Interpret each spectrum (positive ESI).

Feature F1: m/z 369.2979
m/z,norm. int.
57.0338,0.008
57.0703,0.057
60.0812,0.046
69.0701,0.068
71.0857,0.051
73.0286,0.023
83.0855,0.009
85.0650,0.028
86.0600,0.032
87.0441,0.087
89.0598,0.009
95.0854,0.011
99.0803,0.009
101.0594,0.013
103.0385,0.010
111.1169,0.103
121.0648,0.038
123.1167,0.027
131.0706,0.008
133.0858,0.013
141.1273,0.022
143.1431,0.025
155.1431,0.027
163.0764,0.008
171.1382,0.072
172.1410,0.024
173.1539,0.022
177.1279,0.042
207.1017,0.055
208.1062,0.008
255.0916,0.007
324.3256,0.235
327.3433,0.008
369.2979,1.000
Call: Ion formula C20H42NaO4+; adduct and structure open. This ion alone may not settle the call. Retention time: 2.8 min.
Peak assignments: 369.2979 = precursor | 173.1539 = C10H21O2+ | 171.1382 = C10H19O2+ | 155.1431 = C10H19O+ | 143.1431 = C9H19O+ | 141.1273 = C9H17O+ | 123.1167 = C9H15+ | 111.1169 = C8H15+ | 103.0385 = C4H7O3+ | 101.0594 = C5H9O2+ | 95.0854 = C7H11+ | 87.0441 = C4H7O2+ | 85.0650 = C5H9O+ | 73.0286 = C3H5O2+ | 71.0857 = C5H11+ | 69.0701 = C5H9+ | 57.0703 = C4H9+

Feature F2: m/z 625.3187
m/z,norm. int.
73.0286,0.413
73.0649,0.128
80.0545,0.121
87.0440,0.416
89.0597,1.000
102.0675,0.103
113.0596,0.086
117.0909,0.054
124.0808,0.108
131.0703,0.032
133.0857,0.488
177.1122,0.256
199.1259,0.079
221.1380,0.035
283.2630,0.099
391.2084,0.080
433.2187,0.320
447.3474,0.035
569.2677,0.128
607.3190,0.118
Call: By mass alone: 133.0857 C6H13O3+, 117.0909 C6H13O2+, 113.0596 C6H9O2+, 89.0597 C4H9O2+, 87.0440 C4H7O2+, 73.0649 C4H9O+, 73.0286 C3H5O2+. Retention time: 2.8 min.

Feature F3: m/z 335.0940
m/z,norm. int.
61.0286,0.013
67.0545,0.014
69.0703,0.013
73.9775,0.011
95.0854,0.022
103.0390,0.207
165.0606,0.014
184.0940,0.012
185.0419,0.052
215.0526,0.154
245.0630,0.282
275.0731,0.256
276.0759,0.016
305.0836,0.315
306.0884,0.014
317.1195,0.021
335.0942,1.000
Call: Likely formula C11H20O10 ([M+Na]+, ion C11H20NaO10+). Retention time: 2.8 min.
Candidates for C11H20O10 [M+Na]+, with the chance of each: CC(=O)OCOCOCOCOCOCOCOC(C)=O 17% | other 83%
Peak assignments: 335.0942 = precursor | 305.0836 = C10H18NaO9+ | 275.0731 = C9H16NaO8+ | 245.0630 = C8H14NaO7+ | 215.0526 = C7H12NaO6+ | 185.0419 = C6H10NaO5+ | 103.0390 = C4H7O3+ | 95.0854 = C7H11+ | 69.0703 = C5H9+ | 67.0545 = C5H7+ | 61.0286 = C2H5O2+

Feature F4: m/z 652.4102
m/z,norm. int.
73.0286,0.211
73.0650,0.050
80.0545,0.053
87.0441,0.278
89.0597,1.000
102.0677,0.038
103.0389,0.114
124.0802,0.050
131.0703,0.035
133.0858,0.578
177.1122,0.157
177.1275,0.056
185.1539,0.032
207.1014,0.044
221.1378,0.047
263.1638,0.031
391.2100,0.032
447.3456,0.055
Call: Likely HO-PEG14-OH, OCCOCCOCCOCCOCCOCCOCCOCCOCCOCCOCCOCCOCCOCCO or a close isomer (C28H58O15, [M+NH4]+). Retention time: 2.8 min.
Candidates for C28H58O15 [M+NH4]+, with the chance of each: HO-PEG14-OH, OCCOCCOCCOCCOCCOCCOCCOCCOCCOCCOCCOCCOCCOCCO 41% | other 59%
Peak assignments: 221.1378 = C10H21O5+ | 207.1014 = C12H15O3+ | 177.1275 = C12H17O+ | 177.1122 = C8H17O4+ | 133.0858 = C6H13O3+ | 103.0389 = C4H7O3+ | 89.0597 = C4H9O2+ | 87.0441 = C4H7O2+ | 73.0650 = C4H9O+ | 73.0286 = C3H5O2+

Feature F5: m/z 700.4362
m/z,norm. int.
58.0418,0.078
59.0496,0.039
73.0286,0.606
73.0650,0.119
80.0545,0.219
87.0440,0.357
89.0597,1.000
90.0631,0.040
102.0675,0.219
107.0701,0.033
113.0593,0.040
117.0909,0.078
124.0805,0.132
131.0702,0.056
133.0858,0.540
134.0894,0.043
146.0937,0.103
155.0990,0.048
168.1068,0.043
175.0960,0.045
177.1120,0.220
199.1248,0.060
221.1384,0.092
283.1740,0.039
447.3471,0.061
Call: By mass alone: 133.0858 C6H13O3+, 131.0702 C6H11O3+, 117.0909 C6H13O2+, 89.0597 C4H9O2+, 87.0440 C4H7O2+, 73.0650 C4H9O+, 73.0286 C3H5O2+. Retention time: 2.8 min.

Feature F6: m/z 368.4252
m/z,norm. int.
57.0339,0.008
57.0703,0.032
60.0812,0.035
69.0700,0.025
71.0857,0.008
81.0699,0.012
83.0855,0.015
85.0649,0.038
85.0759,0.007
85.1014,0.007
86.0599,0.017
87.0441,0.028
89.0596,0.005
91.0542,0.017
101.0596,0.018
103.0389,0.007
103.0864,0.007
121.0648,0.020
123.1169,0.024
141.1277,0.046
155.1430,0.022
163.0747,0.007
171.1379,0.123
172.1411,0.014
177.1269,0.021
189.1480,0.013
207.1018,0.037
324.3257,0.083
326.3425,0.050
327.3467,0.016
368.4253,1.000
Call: By mass alone: 155.1430 C10H19O+, 141.1277 C9H17O+, 123.1169 C9H15+, 121.0648 C8H9O+, 103.0864 C4H11N2O+, 103.0389 C4H7O3+, 101.0596 C5H9O2+, 91.0542 C7H7+, 87.0441 C4H7O2+, 86.0599 C4H8NO+, 85.1014 C6H13+, 85.0759 C4H9N2+, 85.0649 C5H9O+, 83.0855 C6H11+, 81.0699 C6H9+, 71.0857 C5H11+, 69.0700 C5H9+, 60.0812 C3H10N+, 57.0703 C4H9+, 57.0339 C3H5O+. Retention time: 2.8 min.

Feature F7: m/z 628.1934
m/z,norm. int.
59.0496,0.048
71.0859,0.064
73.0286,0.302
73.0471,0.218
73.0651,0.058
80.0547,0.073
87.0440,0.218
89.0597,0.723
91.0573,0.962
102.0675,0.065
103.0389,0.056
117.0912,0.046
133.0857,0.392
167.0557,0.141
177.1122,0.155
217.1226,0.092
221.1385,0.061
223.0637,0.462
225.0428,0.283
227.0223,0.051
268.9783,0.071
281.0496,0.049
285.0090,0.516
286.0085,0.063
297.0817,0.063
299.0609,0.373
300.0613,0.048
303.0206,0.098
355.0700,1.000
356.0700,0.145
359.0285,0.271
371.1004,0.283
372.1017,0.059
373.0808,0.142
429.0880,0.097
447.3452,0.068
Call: Reads as siloxane background ion. Retention time: 2.8 min.

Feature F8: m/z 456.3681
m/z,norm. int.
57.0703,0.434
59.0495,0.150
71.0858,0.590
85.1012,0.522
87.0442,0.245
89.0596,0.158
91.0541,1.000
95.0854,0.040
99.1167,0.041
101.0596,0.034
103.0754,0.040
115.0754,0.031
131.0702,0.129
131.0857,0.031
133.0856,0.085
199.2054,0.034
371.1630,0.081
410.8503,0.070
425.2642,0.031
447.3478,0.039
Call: Best ion formula, uncertain: C26H50NO5+. The call may need more than this one scan. Retention time: 2.8 min.
Peak assignments: 131.0702 = C6H11O3+ | 99.1167 = C7H15+ | 91.0541 = C7H7+ | 87.0442 = C4H7O2+ | 85.1012 = C6H13+ | 71.0858 = C5H11+ | 59.0495 = C3H7O+ | 57.0703 = C4H9+

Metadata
MS platform: Q Exactive
Method: Kinetex 1.3 um C18
Run type: blank
Data set: NIST Standard Reference Material Human Serum - Column Comparability
Accession: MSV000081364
